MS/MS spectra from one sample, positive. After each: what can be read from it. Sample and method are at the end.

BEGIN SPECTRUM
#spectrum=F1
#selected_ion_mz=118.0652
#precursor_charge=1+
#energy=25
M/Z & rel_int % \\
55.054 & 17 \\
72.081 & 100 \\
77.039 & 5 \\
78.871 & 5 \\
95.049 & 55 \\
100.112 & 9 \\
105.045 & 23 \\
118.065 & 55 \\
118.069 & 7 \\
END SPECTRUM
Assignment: Best ion formula, uncertain: C8H8N+. This spectrum alone may not be enough to confirm it. Some main peaks are unassigned, so the spectrum may be mixed. Retention 24.8 min.

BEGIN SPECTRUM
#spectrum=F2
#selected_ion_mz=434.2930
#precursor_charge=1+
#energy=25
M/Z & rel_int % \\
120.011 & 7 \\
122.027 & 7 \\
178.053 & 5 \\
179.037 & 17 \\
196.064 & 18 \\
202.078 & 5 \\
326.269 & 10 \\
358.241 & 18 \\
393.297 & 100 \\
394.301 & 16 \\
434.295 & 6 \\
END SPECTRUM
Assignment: The ion is C22H44NO5S+. This scan alone may not settle the call. Some main peaks are unassigned, so the spectrum may be mixed. Retention 25.1 min.

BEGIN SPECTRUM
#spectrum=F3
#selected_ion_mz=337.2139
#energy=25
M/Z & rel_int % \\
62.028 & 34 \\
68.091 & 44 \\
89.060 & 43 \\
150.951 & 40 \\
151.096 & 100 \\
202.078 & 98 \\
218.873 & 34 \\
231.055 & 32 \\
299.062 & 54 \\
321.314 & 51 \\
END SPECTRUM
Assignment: The ion is C18H34KO3+. Another ion of the same compound would help confirm this. Some main peaks are unassigned, so the spectrum may be mixed. Retention 25.5 min.

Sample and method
Sample origin: Homo sapiens
MS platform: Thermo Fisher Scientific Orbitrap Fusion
Sample metadata: clinical group: maternal vitamin D deficient (25-D <20 ng/mL); material: infant stool; extract: methanol; chromatography: Reversed phase; Phenomenex Luna C18 (100 mm x 1 mm, 3-micron, 100 angstrom Pore); sample source: Infant Stool MS Ionization
Study: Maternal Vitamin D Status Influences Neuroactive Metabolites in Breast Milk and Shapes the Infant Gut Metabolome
